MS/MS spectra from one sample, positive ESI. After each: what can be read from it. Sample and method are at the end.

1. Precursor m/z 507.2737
dominant: 382.2592 [C21H36NO5+]	507.2732 [precursor] | major: 126.0225 [C2H8NO3S+]	203.1422 [C14H19O+]	221.1540 [C14H21O2+] | minor: 85.0284 [C4H5O2+]	137.0973	144.1038	145.1034	151.0388 [C8H7O3+]	175.1476 [C13H19+]	185.1342	381.2803	383.2636
Interpretation: Ion formula probably C23H43N2O8S+. (p = 0.51). Observed at 4.2 min.

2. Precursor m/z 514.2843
dominant: 462.2672 | major: 126.0221 [C2H8NO3S+]	208.0635 [C7H14NO4S+]	319.2384	335.2345	337.2522 [C24H33O+]	478.2633 [C26H40NO5S+] | minor: 159.1172 [C12H15+]	199.1492	227.1424 [C16H19O+]	227.1789 [C17H23+]	229.1575	243.1736 [C17H23O+]	353.2477 [C24H33O2+]
Interpretation: Ion formula C26H44NO7S+; adduct and structure open. Likely class: Steroids and steroid derivatives. (p = 0.97). Observed at 4.4 min.

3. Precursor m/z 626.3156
dominant: 286.1404	456.2090 [C19H30N5O8+] | major: 171.0770 [C7H11N2O3+]	189.0876	623.0331 | minor: 143.1181 [C7H15N2O+]	155.0813 [C7H11N2O2+]	268.1297	287.1442	343.1613 [C14H23N4O6+]	457.2137	541.0106	624.0355 | trace: 381.1780
Interpretation: Ion formula probably C27H44N7O10+. (p = 0.66). Observed at 2.7 min.

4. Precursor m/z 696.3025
dominant: 409.2350 [C24H34NaO4+]	534.2492 [C26H41NNaO7S+] | major: 148.0038	498.2290 [C26H37NNaO5S+]	535.2526 | minor: 209.1320 [C16H17+]	333.2210 [C24H29O+]	351.2329 [C19H36NaO2S+]	410.2378	476.2462	499.2322	516.2390 [C26H39NNaO6S+]	536.2526	571.2867 [C30H44NaO9+]
Interpretation: Ion formula probably C32H51NNaO12S+. (p = 0.69). Observed at 4.1 min.
Ranked candidates for C32H51NO12S [M+Na]+: CC(CCC(=O)NCCS(=O)(=O)O)C1CCC2C3C(O)CC4=CC(=O)CCC4(C)C3CC(OC3OC(CO)C(O)C(O)C3O)C12C (in silico) 0.12; CC(CCC(=O)NCCS(=O)(=O)O)C1CCC2C3C(OC4OC(CO)C(O)C(O)C4O)CC4=CC(=O)CCC4(C)C3CC(O)C12C (in silico) 0.03; not listed 0.85

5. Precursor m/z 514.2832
dominant: 335.2373 [C24H31O+] | major: 227.1428 [C16H19O+]	317.2268 [C24H29+]	353.2478 [C24H33O2+]	460.2507 [C26H38NO4S+]	478.2634 [C26H40NO5S+] | minor: 126.0219 [C2H8NO3S+]	199.1492	208.0625	253.1582 [C18H21O+]	336.2403	354.2512	461.2559	496.2726 [C26H42NO6S+]
Interpretation: [M+H]+ of C26H43NO7S, probably 7-oxo-taurodeoxycholate, CC(CCC(=O)NCCS(=O)(=O)O)C1CCC2C3C(=O)CC4CC(O)CCC4(C)C3CC(O)C12C. Likely class: Steroids and steroid derivatives. (p = 0.70). Observed at 4.3 min.
Ranked candidates for C26H43NO7S [M+H]+: 7-oxo-taurodeoxycholate, CC(CCC(=O)NCCS(=O)(=O)O)C1CCC2C3C(=O)CC4CC(O)CCC4(C)C3CC(O)C12C 0.70; not listed 0.30

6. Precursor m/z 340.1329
dominant: 189.0691 [C7H13N2O2S+] | major: 107.0492 [C7H7O+]	160.0425 [C6H10NO2S+] | minor: 114.0369 [C5H8NS+]	128.0527 [C6H10NS+]	143.0637 [C6H11N2S+]	163.0873 [C9H11N2O+]	174.0563	190.0718	191.0759	236.1030 [C11H14N3O3+]	305.0992	323.1045 | trace: 87.0258 [C4H7S+]
Interpretation: [M+H]+ of C15H21N3O4S; best candidate, uncertain: CC1(C)SC(CNC(=O)C(N)c2ccc(O)cc2)NC1C(=O)O. (p = 0.62). Observed at 1.7 min.
Ranked candidates for C15H21N3O4S [M+H]+: CC1(C)SC(CNC(=O)C(N)c2ccc(O)cc2)NC1C(=O)O 0.62; not listed 0.38

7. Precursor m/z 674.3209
dominant: 209.1326 [C16H17+]	333.2213 [C24H29O+]	351.2315 [C24H31O2+]	476.2487 [C22H38NO10+] | major: 477.2489 [C26H37O8+]	478.2610 [C26H40NO5S+]	494.2581 [C26H40NO6S+] | minor: 126.0226 [C2H8NO3S+]	227.1437 [C16H19O+]	334.2245	352.2357	353.2488	458.2365	462.2687 [C22H40NO9+]
Interpretation: Ion formula probably C32H52NO12S+. (p = 0.59). Observed at 4.1 min.
Ranked candidates for C32H51NO12S [M+H]+: CC(CCC(=O)NCCS(=O)(=O)O)C1CCC2C3C(O)CC4=CC(=O)CCC4(C)C3CC(OC3OC(CO)C(O)C(O)C3O)C12C (in silico) 0.08; CC(CCC(=O)NCCS(=O)(=O)O)C1CCC2C3C(OC4OC(CO)C(O)C(O)C4O)CC4=CC(=O)CCC4(C)C3CC(O)C12C (in silico) 0.04; not listed 0.88

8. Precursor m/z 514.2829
dominant: 335.2374 [C24H31O+] | major: 126.0214 [C2H8NO3S+]	227.1427 [C16H19O+]	317.2269 [C24H29+]	336.2396	353.2481 [C24H33O2+]	460.2525 [C26H38NO4S+]	478.2614 [C26H40NO5S+] | minor: 208.0630 [C7H14NO4S+]	209.1326 [C16H17+]	253.1588 [C18H21O+]	307.2410 [C23H31+]	337.2512	462.2638
Interpretation: [M+H]+ of C26H43NO7S, probably 7-oxo-taurodeoxycholate, CC(CCC(=O)NCCS(=O)(=O)O)C1CCC2C3C(=O)CC4CC(O)CCC4(C)C3CC(O)C12C. (p = 0.70). Observed at 4.3 min.
Ranked candidates for C26H43NO7S [M+H]+: 7-oxo-taurodeoxycholate, CC(CCC(=O)NCCS(=O)(=O)O)C1CCC2C3C(=O)CC4CC(O)CCC4(C)C3CC(O)C12C 0.70; not listed 0.30

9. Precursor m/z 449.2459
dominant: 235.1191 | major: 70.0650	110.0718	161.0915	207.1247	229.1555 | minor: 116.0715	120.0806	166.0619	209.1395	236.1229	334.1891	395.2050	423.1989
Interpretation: Reads as magnesium adduct ion (MgC17H37N4O8+). (p = 0.81). Observed at 3.7 min.

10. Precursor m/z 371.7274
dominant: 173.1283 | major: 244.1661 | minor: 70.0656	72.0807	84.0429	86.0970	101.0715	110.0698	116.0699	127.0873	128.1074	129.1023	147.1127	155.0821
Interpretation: Small ions: 147.1127 C6H15N2O2+, 129.1023 C6H13N2O+, 128.1074 C7H14NO+, 72.0807 C4H10N+, 70.0656 C4H8N+. Observed at 2.7 min.

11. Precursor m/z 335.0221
dominant: 255.0650 [C15H11O4+] | minor: 137.0219	199.0741	227.0698 [C14H11O3+]	255.1140	256.0674 | trace: 110.0709	121.0664	145.0280	149.0602	175.1119	211.0889	216.0886	257.0717
Interpretation: C15H11O7S+; most likely C15H10O7S as [M+H]+. No structure assigned. This scan alone may not settle the call. (p = 0.91). Observed at 3.7 min.
Ranked candidates for C15H10O7S [M+H]+: Daidzein 4'-sulfate, O=c1c(-c2ccc(OS(=O)(=O)O)cc2)coc2cc(O)ccc12 0.08; [3-(4-hydroxyphenyl)-4-oxochromen-7-yl] hydrogen sulfate, O=c1c(-c2ccc(O)cc2)coc2cc(OS(=O)(=O)O)ccc12 0.04; not listed 0.88

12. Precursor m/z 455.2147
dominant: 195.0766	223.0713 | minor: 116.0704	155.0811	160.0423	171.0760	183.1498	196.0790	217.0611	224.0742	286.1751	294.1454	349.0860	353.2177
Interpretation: Small ions: 171.0760 C7H11N2O3+, 155.0811 C7H11N2O2+, 116.0704 C5H10NO2+. Observed at 2.7 min.

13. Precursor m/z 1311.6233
dominant: 145.0488 [C6H9O4+]	205.0703 [C8H13O6+]	439.3570 [C30H47O2+] | major: 163.0614	421.3439	457.3682 [C30H49O3+] | minor: 97.0281 [C5H5O2+]	127.0390 [C6H7O3+]	141.0182 [C6H5O4+]	337.1153	440.3625	441.3648	458.3703	615.3878
Interpretation: C61H99O30+; most likely C61H98O30 as [M+H]+. No structure assigned. (p = 0.90). Observed at 4.1 min.
Ranked candidates for C61H98O30 [M+H]+: CC(=O)OCC1OC(OC2C(O)COC(OC3C(O)C(C)(C)CC4C5=CCC6C7(C)CCC(OC8OC(C(=O)O)C(O)C(O)C8OC8OC(CO)C(O)C(O)C8OC8OC(CO)C(O)C(O)C8O)C(C)(CO)C7CCC6(C)C5(C)CCC43C)C2O)C(O)C(O)C1O (in silico) 0.09; CC(=O)OC1C(OC2OCC(O)C(OC3OC(CO)C(O)C(O)C3O)C2O)C2(C)CCC3(C)C(=CCC4C5(C)CCC(OC6OC(C(=O)O)C(O)C(O)C6OC6OC(CO)C(O)C(O)C6OC6OC(CO)C(O)C(O)C6O)C(C)(CO)C5CCC43C)C2CC1(C)C 0.07; not listed 0.84

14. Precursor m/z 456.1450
dominant: 160.0429 [C6H10NO2S+]	349.0856 [C16H17N2O5S+] | major: 162.0541 [C9H8NO2+]	187.0539	217.0618 | minor: 114.0376 [C5H8NS+]	134.0609 [C8H8NO+]	146.0453 [C5H8NO4+]	185.0566 [C7H9N2O4+]	189.0673	235.0718 [C11H11N2O4+]	252.0866 [C12H14NO5+]	255.0448	321.0916
Interpretation: Ion formula probably C19H26N3O8S+. (p = 0.65). Observed at 3.1 min.

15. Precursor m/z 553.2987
dominant: 171.0770 [C7H11N2O3+]	183.1498 [C10H19N2O+]	213.1238 [C10H17N2O3+]	353.2191 [C17H29N4O4+]	553.2983 [precursor] | major: 155.0818 [C7H11N2O2+]	173.0917 [C7H13N2O3+]	227.1036	268.1295 [C12H18N3O4+]	381.2133 [C18H29N4O5+]	383.2280 [C18H31N4O5+]	438.2355 [C20H32N5O6+] | minor: 211.1447 [C11H19N2O2+]	410.2412
Interpretation: Ion formula probably C25H41N6O8+. This ion alone may not settle the call. (p = 0.60). Observed at 3.0 min.

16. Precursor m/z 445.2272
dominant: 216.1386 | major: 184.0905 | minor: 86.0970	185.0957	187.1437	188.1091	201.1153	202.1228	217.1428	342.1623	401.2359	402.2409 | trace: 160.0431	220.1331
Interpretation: Ranked ion formulas (unconfirmed): C23H33N4O3S+, score 0.38. Observed at 3.4 min.

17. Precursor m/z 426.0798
dominant: 182.0637 [C9H12NOS+] | major: 150.0919 [C9H12NO+]	151.0999 [C9H13NO+•]	165.0664 [C8H9N2O2+]	197.0377	346.1213 [C17H20N3O3S+] | minor: 116.0693	120.0814 [C8H10N+]	169.0445 [C3H9N2O6+]	183.0668	213.1233	215.1376	313.1380	347.1259
Interpretation: C17H20N3O6S2+; most likely C17H19N3O6S2 as [M+H]+. No structure assigned. (p = 0.70). Observed at 3.3 min.

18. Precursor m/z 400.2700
dominant: 161.1319 [C12H17+]	400.2697 [precursor] | major: 121.1011 [C9H13+] | minor: 81.0702 [C6H9+]	95.0849 [C7H11+]	97.0640 [C6H9O+]	119.0873	133.1027	144.1038	162.1357	163.1484 [C12H19+]	179.1415	197.1525	398.2546
Interpretation: Ion formula probably C21H38NO6+. (p = 0.75). Observed at 4.1 min.

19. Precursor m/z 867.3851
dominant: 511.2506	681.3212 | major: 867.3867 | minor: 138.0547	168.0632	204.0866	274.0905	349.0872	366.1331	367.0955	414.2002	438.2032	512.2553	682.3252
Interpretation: Small ions: 138.0547 C7H8NO2+. Observed at 2.5 min.

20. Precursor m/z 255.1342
dominant: 148.1122 [C10H14N+] | major: 175.1230 [C11H15N2+] | minor: 84.0819	94.0651 [C6H8N+]	107.0500 [C7H7O+]	114.0378	120.0806 [C8H10N+]	122.0581	133.0889 [C9H11N+•]	134.0935	143.0702 [C7H11O3+]	149.1135	158.0957 [C11H12N+]	160.0995
Interpretation: C12H19N2O4+; most likely C12H18N2O4 as [M+H]+. No structure assigned. (p = 0.89). Observed at 1.4 min.
Ranked candidates for C12H18N2O4 [M+H]+: pyrraline, NC(CCCCn1c(C=O)ccc1CO)C(=O)O 0.30; not listed 0.70

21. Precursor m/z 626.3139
dominant: 286.1394 [C12H20N3O5+]	456.2079 [C19H30N5O8+]	623.0320 | major: 624.0348 | minor: 155.0811 [C7H11N2O2+]	171.0765 [C7H11N2O3+]	189.0873	268.1292 [C12H18N3O4+]	287.1431	343.1620 [C14H23N4O6+]	457.2152	541.0044 | trace: 70.0654 [C4H8N+]	622.0312
Interpretation: Ion formula probably C27H44N7O10+. (p = 0.59). Observed at 2.7 min.

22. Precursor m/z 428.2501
dominant: 173.0916 [C7H13N2O3+] | major: 72.0813 [C4H10N+]	116.0708 [C5H10NO2+]	129.1021 [C6H13N2O+]	157.0971 [C7H13N2O2+] | minor: 70.0656 [C4H8N+]	86.0968 [C5H12N+]	120.0812 [C8H10N+]	136.0749 [C8H10NO+]	155.0831	169.1342 [C9H17N2O+]	197.1291 [C10H17N2O2+]	203.1007	211.1441 [C11H19N2O2+]
Interpretation: C19H34N5O6+; most likely C19H33N5O6 as [M+H]+. No structure assigned. (p = 0.76). Observed at 2.8 min.
Ranked candidates for C19H33N5O6 [M+H]+: CC(C)C(NC(=O)CN)C(=O)NC(C(=O)NCC(=O)N1CCCC1C(=O)O)C(C)C (in silico) 0.10; not listed 0.90

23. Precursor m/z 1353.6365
dominant: 247.0813 [C10H15O7+] | minor: 109.0281 [C6H5O2+]	127.0390 [C6H7O3+]	141.0179 [C6H5O4+]	163.0598 [C6H11O5+]	169.0497 [C8H9O4+]	187.0600 [C8H11O5+]	229.0702 [C10H13O6+]	248.0856	421.3503	439.3582 [C30H47O2+]	457.3672 [C30H49O3+] | trace: 145.0500 [C6H9O4+]	458.3698
Interpretation: Ion formula probably C63H101O31+. (p = 0.89). Observed at 4.4 min.

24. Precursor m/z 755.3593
dominant: 415.1837 [C18H23N8O4+]	585.2531 | minor: 86.0584	171.0788 [C10H9N3+•]	268.1312 [C13H14N7+]	318.1311 [C13H16N7O3+]	325.1547 [C19H21N2O3+]	410.2416	416.1845	438.2002	472.1967 [C25H30NO8+]	586.2565	752.8457	755.3518 [precursor]
Interpretation: Ion formula probably C32H51N8O13+. (p = 0.68). Observed at 2.8 min.

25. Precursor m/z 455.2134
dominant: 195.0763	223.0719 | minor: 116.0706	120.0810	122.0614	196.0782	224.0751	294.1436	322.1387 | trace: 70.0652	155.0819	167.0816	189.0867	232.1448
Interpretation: Small ions: 120.0810 C8H10N+, 116.0706 C5H10NO2+. Observed at 2.6 min.

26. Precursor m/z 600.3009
dominant: 260.1243 [C10H18N3O5+]	430.1932 [C17H28N5O8+] | minor: 155.0800	171.0764 [C7H11N2O3+]	185.0919 [C8H13N2O3+]	189.0873 [C7H13N2O4+]	242.1143	261.1257	299.1370	317.1473	337.1521	355.1604	431.1948	600.2997 [precursor]
Interpretation: C25H42N7O10+; most likely C25H41N7O10 as [M+H]+. No structure assigned. (p = 0.77). Observed at 2.7 min.

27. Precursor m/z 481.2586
dominant: 126.0225 [C2H8NO3S+]	356.2455	481.2579 [precursor] | major: 85.0285 [C4H5O2+]	149.1323 [C11H17+]	167.1432 [C11H19O+]	231.1606	357.2480 | minor: 144.1006	213.1498	269.1751 [C15H25O4+]	302.1429 [C14H24NO4S+]	320.1497	355.2589 [C19H35N2O4+]
Interpretation: C21H41N2O8S+; most likely C21H40N2O8S as [M+H]+. No structure assigned. Likely class: Fatty Acyls. (p = 0.94). Observed at 3.8 min.
Ranked candidates for C21H40N2O8S [M+H]+: C[N+](C)(C)CC(CC(=O)[O-])OC(=O)CCCCCCCCCCC(=O)NCCS(=O)(=O)O (in silico) 0.22; not listed 0.78

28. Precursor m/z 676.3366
dominant: 335.2374 [C24H31O+]	460.2518	478.2626 [C26H40NO5S+] | major: 479.2651 | minor: 208.0637 [C7H14NO4S+]	227.1439 [C16H19O+]	253.1595 [C18H21O+]	317.2267 [C24H29+]	336.2408	353.2484 [C24H33O2+]	461.2554	480.2655	496.2724 [C26H42NO6S+]	514.2820 [C26H44NO7S+]
Interpretation: C32H54NO12S+; most likely C32H53NO12S as [M+H]+. No structure assigned. (p = 0.83). Observed at 4.3 min.

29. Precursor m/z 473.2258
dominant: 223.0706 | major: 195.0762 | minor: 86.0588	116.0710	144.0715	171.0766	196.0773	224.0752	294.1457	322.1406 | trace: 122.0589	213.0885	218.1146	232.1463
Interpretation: Small ions: 171.0766 C7H11N2O3+, 116.0710 C5H10NO2+. Observed at 2.2 min.

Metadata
Source: Acinonyx jubatus
Acquired on: maXis
Sample metadata: material: feces; method: C18 UHPLC, maXis Q-TOF, positive mode; treatment: beef-only diet; extract: 50% methanol
Title: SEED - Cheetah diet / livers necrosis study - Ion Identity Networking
